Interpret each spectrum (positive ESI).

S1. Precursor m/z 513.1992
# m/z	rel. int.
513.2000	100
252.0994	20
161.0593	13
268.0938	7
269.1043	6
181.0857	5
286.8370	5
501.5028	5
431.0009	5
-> Ion formula probably C28H30N2NaO6+. Another ion of the same compound would help confirm this. (p = 0.87). tR 9.5 min.
Peaks:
- 513.2000: precursor
- 269.1043: C17H14N2Na+
- 268.0938: C14H15NNaO3+
- 252.0994: C14H15NNaO2+
- 181.0857: C10H13O3+
- 161.0593: C10H9O2+

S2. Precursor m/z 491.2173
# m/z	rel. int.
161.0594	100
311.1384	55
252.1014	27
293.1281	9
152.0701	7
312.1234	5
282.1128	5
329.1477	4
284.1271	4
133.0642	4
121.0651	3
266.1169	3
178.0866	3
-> Ion formula probably C28H31N2O6+. (p = 0.87). tR 9.5 min.
Peaks:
- 312.1234: C18H18NO4+ loss of C10H13NO2
- 311.1384: C18H19N2O3+ loss of C10H12O3
- 293.1281: C18H17N2O2+ loss of C10H14O4
- 282.1128: C17H16NO3+
- 252.1014: C16H14NO2+
- 161.0594: C10H9O2+
- 152.0701: C8H10NO2+

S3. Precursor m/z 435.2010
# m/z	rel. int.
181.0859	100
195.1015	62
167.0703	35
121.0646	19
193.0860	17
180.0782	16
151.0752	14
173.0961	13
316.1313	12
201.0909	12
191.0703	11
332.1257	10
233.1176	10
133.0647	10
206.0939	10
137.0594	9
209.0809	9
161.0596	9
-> C23H31O8+; most likely C23H30O8 as [M+H]+. No structure assigned. (p = 0.82). tR 9.5 min.
Peaks:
- 332.1257: C18H20O6+•
- 233.1176: C14H17O3+
- 209.0809: C11H13O4+
- 201.0909: C13H13O2+
- 195.1015: C11H15O3+
- 193.0860: C11H13O3+
- 191.0703: C11H11O3+
- 181.0859: C10H13O3+
- 180.0782: C10H12O3+•
- 173.0961: C12H13O+
- 167.0703: C9H11O3+
- 161.0596: C10H9O2+
- 151.0752: C9H11O2+
- 137.0594: C8H9O2+
- 133.0647: C9H9O+
- 121.0646: C8H9O+

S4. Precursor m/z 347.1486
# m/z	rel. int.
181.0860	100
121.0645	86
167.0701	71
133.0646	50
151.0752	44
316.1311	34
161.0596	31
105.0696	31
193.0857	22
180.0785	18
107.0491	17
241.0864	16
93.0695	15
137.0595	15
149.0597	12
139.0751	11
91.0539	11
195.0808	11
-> [M+H]+ of C19H22O6; a weak lead is COc1cc(C=Cc2cc(OC)c(OC)c(OC)c2)cc(OC)c1O or something close to it. Likely class: Stilbenes. (p = 0.50). tR 9.5 min.
Peaks:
- 316.1311: C18H20O5+•
- 241.0864: C15H13O3+ loss of C4H10O3
- 195.0808: C14H11O+ loss of C5H12O5
- 193.0857: C11H13O3+ loss of C8H10O3
- 181.0860: C10H13O3+ loss of C9H10O3
- 180.0785: C10H12O3+•
- 167.0701: C9H11O3+ loss of C10H12O3
- 161.0596: C10H9O2+ loss of C9H14O4
- 151.0752: C9H11O2+ loss of C10H12O4
- 149.0597: C9H9O2+ loss of C10H14O4
- 139.0751: C8H11O2+
- 137.0595: C8H9O2+
- 133.0646: C9H9O+
- 121.0645: C8H9O+
- 107.0491: C7H7O+
- 105.0696: C8H9+
- 93.0695: C7H9+
- 91.0539: C7H7+

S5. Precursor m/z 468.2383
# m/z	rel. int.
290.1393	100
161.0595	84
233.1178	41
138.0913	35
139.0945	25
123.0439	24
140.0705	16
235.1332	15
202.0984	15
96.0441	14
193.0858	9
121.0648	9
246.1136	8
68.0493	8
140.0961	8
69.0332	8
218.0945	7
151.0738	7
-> Ion formula probably C27H34NO6+. (p = 0.66). tR 9.6 min.
Peaks:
- 290.1393: C16H20NO4+ loss of C11H14O2
- 235.1332: C14H19O3+
- 202.0984: C13H14O2+•
- 193.0858: C11H13O3+
- 161.0595: C10H9O2+
- 140.0705: C7H10NO2+
- 138.0913: C8H12NO+
- 123.0439: C7H7O2+
- 121.0648: C8H9O+
- 96.0441: C5H6NO+
- 69.0332: C4H5O+
- 68.0493: C4H6N+

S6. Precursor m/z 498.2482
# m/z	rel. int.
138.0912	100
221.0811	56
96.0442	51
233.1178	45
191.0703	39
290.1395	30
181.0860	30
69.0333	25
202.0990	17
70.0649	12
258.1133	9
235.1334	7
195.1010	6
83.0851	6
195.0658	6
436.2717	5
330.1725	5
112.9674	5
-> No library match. Formula: undetermined. Small ions: 138.0912 C8H12NO+, 96.0442 C5H6NO+, 83.0851 C6H11+, 70.0649 C4H8N+, 69.0333 C4H5O+. tR 9.6 min.

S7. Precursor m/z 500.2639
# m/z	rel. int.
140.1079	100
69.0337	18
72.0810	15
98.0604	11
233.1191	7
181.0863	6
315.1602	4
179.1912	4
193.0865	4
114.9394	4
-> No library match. Formula: undetermined. Small ions: 98.0604 C5H8NO+, 72.0810 C4H10N+, 69.0337 C4H5O+. tR 9.7 min.

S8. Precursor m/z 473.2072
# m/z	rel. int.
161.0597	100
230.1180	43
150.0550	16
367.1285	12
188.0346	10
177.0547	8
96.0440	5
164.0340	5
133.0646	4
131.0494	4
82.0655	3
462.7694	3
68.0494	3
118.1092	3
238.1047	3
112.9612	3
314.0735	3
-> Ion formula probably C28H29N2O5+. (p = 0.58). tR 9.7 min.
Peaks:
- 367.1285: C20H19N2O5+ loss of C8H10
- 230.1180: C14H16NO2+
- 188.0346: C10H6NO3+
- 177.0547: C10H9O3+
- 164.0340: C8H6NO3+
- 161.0597: C10H9O2+
- 150.0550: C8H8NO2+
- 133.0646: C9H9O+
- 96.0440: C5H6NO+

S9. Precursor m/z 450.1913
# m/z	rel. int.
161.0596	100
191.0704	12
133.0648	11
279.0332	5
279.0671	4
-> Ion formula probably C26H28NO6+. (p = 0.81). tR 9.8 min.
Peaks:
- 191.0704: C11H11O3+
- 161.0596: C10H9O2+
- 133.0648: C9H9O+

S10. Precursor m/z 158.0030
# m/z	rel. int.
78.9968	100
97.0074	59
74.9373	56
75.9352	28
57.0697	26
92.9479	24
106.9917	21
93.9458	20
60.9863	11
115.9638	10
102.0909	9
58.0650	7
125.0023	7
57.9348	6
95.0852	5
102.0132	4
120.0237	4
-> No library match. Formula: undetermined. tR 9.8 min.

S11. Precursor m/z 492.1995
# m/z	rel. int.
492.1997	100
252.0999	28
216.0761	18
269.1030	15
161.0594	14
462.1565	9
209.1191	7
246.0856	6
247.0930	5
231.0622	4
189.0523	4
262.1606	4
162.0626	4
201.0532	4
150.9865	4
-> Ion formula probably C28H30NO7+. This scan alone may not settle the call. tR 9.8 min.

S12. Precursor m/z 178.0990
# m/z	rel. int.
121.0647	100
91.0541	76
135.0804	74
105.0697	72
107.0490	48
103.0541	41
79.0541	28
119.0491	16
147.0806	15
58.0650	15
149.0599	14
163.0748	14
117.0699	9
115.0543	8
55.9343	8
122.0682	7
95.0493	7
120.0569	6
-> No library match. Ranked ion formulas (unconfirmed): C7H17NO2P+ 0.49. Small ions: 135.0804 C9H11O+, 121.0647 C8H9O+, 117.0699 C9H9+, 107.0490 C7H7O+, 105.0697 C8H9+, 103.0541 C8H7+, 95.0493 C6H7O+, 91.0541 C7H7+, 79.0541 C6H7+, 58.0650 C3H8N+. tR 9.8 min.

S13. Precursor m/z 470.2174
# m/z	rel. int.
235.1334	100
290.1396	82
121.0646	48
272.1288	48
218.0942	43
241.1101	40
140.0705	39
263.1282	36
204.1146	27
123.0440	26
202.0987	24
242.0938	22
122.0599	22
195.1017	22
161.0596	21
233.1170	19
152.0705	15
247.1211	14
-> Ion formula probably C26H32NO7+. (p = 0.63). tR 9.8 min.
Peaks:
- 263.1282: C15H19O4+
- 242.0938: C15H14O3+•
- 241.1101: C15H15NO2+•
- 235.1334: C14H19O3+
- 233.1170: C14H17O3+
- 218.0942: C13H14O3+•
- 204.1146: C13H16O2+•
- 202.0987: C13H14O2+•
- 195.1017: C11H15O3+
- 161.0596: C10H9O2+
- 152.0705: C8H10NO2+
- 140.0705: C7H10NO2+
- 123.0440: C7H7O2+
- 122.0599: C7H8NO+
- 121.0646: C8H9O+

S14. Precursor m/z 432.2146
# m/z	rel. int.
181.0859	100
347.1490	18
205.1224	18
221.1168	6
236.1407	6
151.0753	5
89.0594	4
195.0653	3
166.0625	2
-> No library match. Ranked ion formulas (unconfirmed): C20H35NO7P+ 0.38; C25H31NNaO4+ 0.09. Small ions: 151.0753 C9H11O2+. tR 9.8 min.

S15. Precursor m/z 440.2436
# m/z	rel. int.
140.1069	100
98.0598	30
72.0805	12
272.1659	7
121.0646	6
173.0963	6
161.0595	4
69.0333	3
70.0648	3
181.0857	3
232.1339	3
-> Ion formula probably C26H34NO5+. (p = 0.51). tR 9.8 min.
Peaks:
- 173.0963: C12H13O+
- 140.1069: C8H14NO+
- 121.0646: C8H9O+
- 98.0598: C5H8NO+
- 72.0805: C4H10N+

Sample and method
Sample origin: Piper
Instrument: Orbitrap ID-X
Preparation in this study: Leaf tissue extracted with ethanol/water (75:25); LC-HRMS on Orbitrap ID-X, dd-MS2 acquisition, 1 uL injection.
Material: leaf
Extract: ethanol/water 75:25
Method: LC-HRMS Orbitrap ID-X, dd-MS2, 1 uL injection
Data set: Piper Plants LC-HRMS Screening
